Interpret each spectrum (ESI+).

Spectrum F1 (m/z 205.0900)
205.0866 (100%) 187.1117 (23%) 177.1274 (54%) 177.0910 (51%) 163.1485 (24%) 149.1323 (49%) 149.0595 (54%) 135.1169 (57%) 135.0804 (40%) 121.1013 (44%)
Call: Unassigned. Retention 12.9 min.

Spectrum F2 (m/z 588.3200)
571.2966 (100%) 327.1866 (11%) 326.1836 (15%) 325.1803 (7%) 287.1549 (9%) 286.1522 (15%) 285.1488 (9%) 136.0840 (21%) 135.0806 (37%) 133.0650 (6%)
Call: Precursor loses NH3 to 571.2966. Retention 13.0 min.

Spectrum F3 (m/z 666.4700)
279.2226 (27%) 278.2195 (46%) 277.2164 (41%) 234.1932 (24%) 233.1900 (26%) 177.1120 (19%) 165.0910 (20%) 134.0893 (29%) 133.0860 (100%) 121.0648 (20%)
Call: Ion formula probably C34H66NO11+. What was isolated is the M+2 isotope of that ion. Estimated probability 0.69. Retention 13.2 min.

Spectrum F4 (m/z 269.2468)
251.2006 (40%) 197.2012 (42%) 191.1795 (45%)[C14H23+ (loss of C3H10O2)] 191.1068 (44%) 147.0805 (100%) 137.1325 (51%)[C10H17+] 123.1170 (80%)[C9H15+] 119.0857 (44%)[C9H11+] 109.1013 (93%)[C8H13+] 91.0544 (65%)[C7H7+]
Call: Ion C17H33O2+, likely [M+H]+ of C17H32O2; structure open. Estimated probability 0.84. Retention 13.2 min.

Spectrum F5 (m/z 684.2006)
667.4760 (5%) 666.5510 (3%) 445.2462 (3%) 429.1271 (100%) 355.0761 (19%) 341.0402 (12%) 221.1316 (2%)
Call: Reads as siloxane background ion. A better scan would help confirm this. Estimated probability 0.93. Retention 13.3 min.

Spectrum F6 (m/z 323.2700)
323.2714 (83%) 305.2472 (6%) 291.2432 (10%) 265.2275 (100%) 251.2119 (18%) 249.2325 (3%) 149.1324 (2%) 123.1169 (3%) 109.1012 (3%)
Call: Precursor loses CH4O to 291.2432. Candidate ion formulas, none certain: C19H35N2O2+ (90% of fragment height). Retention 13.3 min.

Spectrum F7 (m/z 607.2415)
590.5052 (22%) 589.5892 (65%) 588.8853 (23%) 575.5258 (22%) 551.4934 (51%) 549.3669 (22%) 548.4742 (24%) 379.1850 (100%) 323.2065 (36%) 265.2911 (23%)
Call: Ion formula probably C36H40KO6+. This ion alone may not settle the call. Retention 13.4 min.

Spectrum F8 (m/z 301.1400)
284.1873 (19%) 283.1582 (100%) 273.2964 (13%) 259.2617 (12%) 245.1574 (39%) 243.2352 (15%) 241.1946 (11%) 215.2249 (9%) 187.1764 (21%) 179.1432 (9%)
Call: Composition C16H22NaO4+; not identified further. A better scan would help confirm this. Retention 13.9 min.

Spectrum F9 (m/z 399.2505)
399.2467 (7%)[C18H40O7P+ (precursor)] 199.0731 (100%)[C6H16O5P+] 195.1381 (22%)[C12H19O2+] 143.0104 (53%)[C2H8O5P+] 129.0549 (7%)[C6H9O3+] 125.0000 (21%)[C2H6O4P+] 111.0443 (13%)[C6H7O2+] 101.0962 (37%)[C6H13O+] 101.0600 (9%)[C5H9O2+] 98.9844 (46%)[H4O4P+]
Call: Tentatively Tri(butoxyethyl)phosphate, CCCCOCCOP(=O)(OCCOCCCC)OCCOCCCC (C18H39O7P, [M+H]+). Likely class: Organic phosphoric acids and derivatives. Estimated probability 0.56. Retention 13.9 min.
Ranked candidates for C18H39O7P [M+H]+: Tri(butoxyethyl)phosphate, CCCCOCCOP(=O)(OCCOCCCC)OCCOCCCC 56%; not listed 44%

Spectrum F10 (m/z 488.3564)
471.3319 (18%)[C26H47O7+ (loss of NH3)] 359.2066 (76%)[C18H31O7+] 277.2165 (77%) 233.1899 (35%)[C16H25O+] 209.1171 (31%)[C12H17O3+] 177.1121 (29%) 165.0910 (71%)[C10H13O2+] 147.0804 (12%)[C10H11O+] 133.0860 (100%) 121.0649 (45%)[C8H9O+]
Call: [M+NH4]+ of C26H46O7; a weak lead is CC(C)(C)CC(C)(C)c1ccc(OCCOCCOCCOCCOCCOCCO)cc1 or something close to it. Likely class: Benzene and substituted derivatives. Estimated probability 0.53. Retention 14.0 min.
Ranked candidates for C26H46O7 [M+NH4]+: CC(C)(C)CC(C)(C)c1ccc(OCCOCCOCCOCCOCCOCCO)cc1 42%; not listed 58%

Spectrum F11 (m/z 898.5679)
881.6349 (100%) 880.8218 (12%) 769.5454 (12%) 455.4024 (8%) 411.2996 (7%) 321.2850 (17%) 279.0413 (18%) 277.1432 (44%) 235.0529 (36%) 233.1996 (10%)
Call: Composition C44H84NO17+; not identified further. A better scan would help confirm this. Retention 14.0 min.

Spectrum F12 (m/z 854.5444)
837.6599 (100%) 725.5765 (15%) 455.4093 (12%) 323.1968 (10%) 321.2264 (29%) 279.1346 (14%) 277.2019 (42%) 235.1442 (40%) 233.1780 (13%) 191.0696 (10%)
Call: Composition C42H80NO16+; not identified further. A better scan would help confirm this. Some main peaks are unassigned, so the spectrum may be mixed. Retention 14.2 min.

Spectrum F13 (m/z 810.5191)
793.5795 (100%) 681.5082 (18%) 625.6893 (15%) 323.1243 (10%) 321.1759 (29%) 299.2221 (8%)[C17H31O4+] 279.0731 (16%)[C10H15O9+] 277.1868 (48%) 235.0699 (39%) 190.9816 (9%)[C5H3O8+]
Call: Composition C40H76NO15+; not identified further. A better scan would help confirm this. Estimated probability 0.97. Retention 14.3 min.

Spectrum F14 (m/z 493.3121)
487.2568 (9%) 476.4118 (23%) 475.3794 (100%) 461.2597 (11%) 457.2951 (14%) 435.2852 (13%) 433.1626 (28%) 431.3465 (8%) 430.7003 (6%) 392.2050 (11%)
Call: Composition C26H46NaO7+; not identified further. This ion alone may not settle the call. Retention 14.3 min.

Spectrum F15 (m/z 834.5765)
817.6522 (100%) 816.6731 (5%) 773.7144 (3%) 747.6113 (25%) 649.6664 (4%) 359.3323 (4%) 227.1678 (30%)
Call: Ion formula probably C40H84NO16+. A better scan would help confirm this. Some main peaks are unassigned, so the spectrum may be mixed. Retention 14.4 min.

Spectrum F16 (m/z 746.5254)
227.2006 (100%)[C14H27O2+] 177.1121 (2%) 133.0860 (12%)[C6H13O3+]
Call: [M+NH4]+ of C36H72O14; a weak lead is CCCCCCCCCCCC(=O)OCCOCCOCCOCCOCCOCCOCCOCCOCCOCCOCCOCCO or something close to it. Likely class: Fatty Acyls. Estimated probability 0.51. Retention 14.5 min.
Ranked candidates for C36H72O14 [M+NH4]+: CCCCCCCCCCCC(=O)OCCOCCOCCOCCOCCOCCOCCOCCOCCOCCOCCOCCO 40%; not listed 60%

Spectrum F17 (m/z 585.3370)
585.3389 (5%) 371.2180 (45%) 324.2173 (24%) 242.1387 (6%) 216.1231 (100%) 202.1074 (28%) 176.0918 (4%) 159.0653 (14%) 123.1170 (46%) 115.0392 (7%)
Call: Small ions: 123.1170 C9H15+, 115.0392 C5H7O3+. Retention 14.6 min.

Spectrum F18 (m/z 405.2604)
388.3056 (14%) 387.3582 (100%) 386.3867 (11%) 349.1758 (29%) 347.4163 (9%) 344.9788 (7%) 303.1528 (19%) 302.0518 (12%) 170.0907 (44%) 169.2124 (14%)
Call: Ion formula probably C22H38NaO5+. This ion alone may not settle the call. Retention 14.8 min.

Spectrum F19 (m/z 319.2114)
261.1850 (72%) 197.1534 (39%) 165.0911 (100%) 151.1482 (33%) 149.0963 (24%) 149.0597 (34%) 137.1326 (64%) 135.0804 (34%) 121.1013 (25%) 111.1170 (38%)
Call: Small ions: 121.1013 C9H13+, 111.1170 C8H15+. Retention 14.9 min.

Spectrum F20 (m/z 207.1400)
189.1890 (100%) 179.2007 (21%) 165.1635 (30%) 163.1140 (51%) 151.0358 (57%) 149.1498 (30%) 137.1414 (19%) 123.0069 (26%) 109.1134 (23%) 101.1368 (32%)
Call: Ion formula probably C13H19O2+. A better scan would help confirm this. Some main peaks are unassigned, so the spectrum may be mixed. Retention 14.9 min.

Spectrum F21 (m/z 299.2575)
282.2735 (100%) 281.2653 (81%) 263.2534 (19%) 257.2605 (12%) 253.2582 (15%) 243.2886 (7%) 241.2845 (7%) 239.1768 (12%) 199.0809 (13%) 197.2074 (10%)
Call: Ion formula probably C18H35O3+. A better scan would help confirm this. Some main peaks are unassigned, so the spectrum may be mixed. Retention 15.0 min.

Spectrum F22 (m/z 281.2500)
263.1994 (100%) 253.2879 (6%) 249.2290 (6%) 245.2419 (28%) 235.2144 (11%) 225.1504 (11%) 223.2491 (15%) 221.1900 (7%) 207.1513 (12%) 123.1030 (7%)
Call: Ion formula probably C18H33O2+. A better scan would help confirm this. Some main peaks are unassigned, so the spectrum may be mixed. Retention 15.1 min.

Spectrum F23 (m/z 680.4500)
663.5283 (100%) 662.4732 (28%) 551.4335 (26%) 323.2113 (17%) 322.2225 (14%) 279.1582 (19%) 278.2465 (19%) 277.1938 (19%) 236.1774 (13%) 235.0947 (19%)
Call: Ion formula probably C34H64NO12+. What was isolated is the M+2 isotope of that ion. Estimated probability 0.51. Retention 15.1 min.

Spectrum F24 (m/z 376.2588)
359.1752 (37%) 358.2473 (100%)[C21H32N3O2+ (loss of H2O)] 341.1461 (6%) 340.1534 (5%) 334.2976 (4%) 330.2924 (4%) 316.2376 (5%)[C19H30N3O+ (loss of C2H4O2)] 302.2982 (6%) 293.2612 (12%)[C18H33N2O+ (loss of C3HNO2)] 234.2015 (4%)
Call: Likely CC(C)(C)C(=O)Nc1cc(NC(=O)C(C)(C)C)cc(NC(=O)C(C)(C)C)c1 (C21H33N3O3, [M+H]+). A better scan would help confirm this. Estimated probability 0.70. Retention 15.2 min.
Ranked candidates for C21H33N3O3 [M+H]+: CC(C)(C)C(=O)Nc1cc(NC(=O)C(C)(C)C)cc(NC(=O)C(C)(C)C)c1 70%; not listed 30%

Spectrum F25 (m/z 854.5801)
291.2318 (59%)[C19H31O2+] 247.2056 (56%)[C17H27O+] 177.1123 (16%)[C8H17O4+] 165.0913 (15%)[C10H13O2+] 149.0962 (12%)[C10H13O+] 147.0804 (17%)[C10H11O+] 133.0860 (100%)[C6H13O3+] 131.0704 (11%)[C6H11O3+] 121.0648 (22%)[C8H9O+] 103.0390 (10%)[C4H7O3+]
Call: [M+NH4]+ of C43H80O15; a weak lead is CCCCCCCCCc1ccc(OCCOCCOCCOCCOCCOCCOCCOCCOCCOCCOCCOCCOCCOCCO)cc1 or something close to it. Likely class: Phenol ethers. Estimated probability 0.52. Retention 15.3 min.
Ranked candidates for C43H80O15 [M+NH4]+: CCCCCCCCCc1ccc(OCCOCCOCCOCCOCCOCCOCCOCCOCCOCCOCCOCCOCCOCCO)cc1 15%; CCC(C)CCC(CC)c1ccc(OCCOCCOCCOCCOCCOCCOCCOCCOCCOCCOCCOCCOCCOCCO)cc1 4%; CCCCCCC(C)(C)c1ccc(OCCOCCOCCOCCOCCOCCOCCOCCOCCOCCOCCOCCOCCOCCO)cc1 3%; not listed 78%

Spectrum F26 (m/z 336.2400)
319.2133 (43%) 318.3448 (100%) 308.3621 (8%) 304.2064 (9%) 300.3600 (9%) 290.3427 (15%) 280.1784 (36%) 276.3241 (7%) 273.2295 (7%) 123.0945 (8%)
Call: Precursor loses NH3 to 319.2133, C4H8 to 280.1784. Retention 15.3 min.

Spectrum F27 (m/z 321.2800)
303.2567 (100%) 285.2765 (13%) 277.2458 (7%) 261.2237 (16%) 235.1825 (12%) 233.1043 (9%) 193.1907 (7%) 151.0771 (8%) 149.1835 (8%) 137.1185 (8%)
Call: Composition C21H37O2+; not identified further. A better scan would help confirm this. Some main peaks are unassigned, so the spectrum may be mixed. Retention 15.5 min.

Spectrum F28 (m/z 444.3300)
427.3051 (14%)[C24H43O6+ (loss of NH3)] 315.1801 (100%)[C16H27O6+] 277.2163 (15%) 233.1895 (7%)[C16H25O+] 227.1274 (7%)[C12H19O4+] 209.1170 (17%)[C12H17O3+] 177.1121 (8%) 165.0909 (31%)[C10H13O2+] 133.0859 (36%) 121.0649 (19%)[C8H9O+]
Call: Tentatively CC(C)(C)CC(C)(C)c1ccc(OCCOCCOCCOCCOCCO)cc1 (C24H42O6, [M+NH4]+). Likely class: Benzene and substituted derivatives. Estimated probability 0.58. Retention 15.5 min.
Ranked candidates for C24H42O6 [M+NH4]+: CC(C)(C)CC(C)(C)c1ccc(OCCOCCOCCOCCOCCO)cc1 58%; CCCCCC(C)(C)c1ccc(OCCOCCOCCOCCOCCO)cc1 4%; not listed 38%

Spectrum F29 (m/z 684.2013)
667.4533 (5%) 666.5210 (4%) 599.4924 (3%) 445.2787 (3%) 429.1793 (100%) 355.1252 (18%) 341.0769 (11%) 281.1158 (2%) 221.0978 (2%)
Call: Reads as siloxane background ion. A better scan would help confirm this. Estimated probability 0.93. Retention 15.7 min.

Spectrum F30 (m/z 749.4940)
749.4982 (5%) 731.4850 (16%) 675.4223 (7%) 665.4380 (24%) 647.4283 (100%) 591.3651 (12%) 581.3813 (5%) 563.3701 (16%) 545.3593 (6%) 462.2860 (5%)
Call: Precursor loses H2O to 731.4850. Candidate ion formulas, none certain: C39H74O11P+ (100% of fragment height); C41H69N2O10+ (100% of fragment height). Retention 15.9 min.

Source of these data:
Species: Homo sapiens
MS platform: LTQ Orbitrap Velos
Study design: Lipidomics of primary human lung fibroblasts infected with recombinant MERS coronavirus (icMERS-CoV) or mock-infected, sampled over a 0 to 48 h time course. The design aims to capture host lipid responses to infection.
Treatment: icMERS-CoV infection
Time: 12 h
Method: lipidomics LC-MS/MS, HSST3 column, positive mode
Material: primary lung fibroblasts
Project: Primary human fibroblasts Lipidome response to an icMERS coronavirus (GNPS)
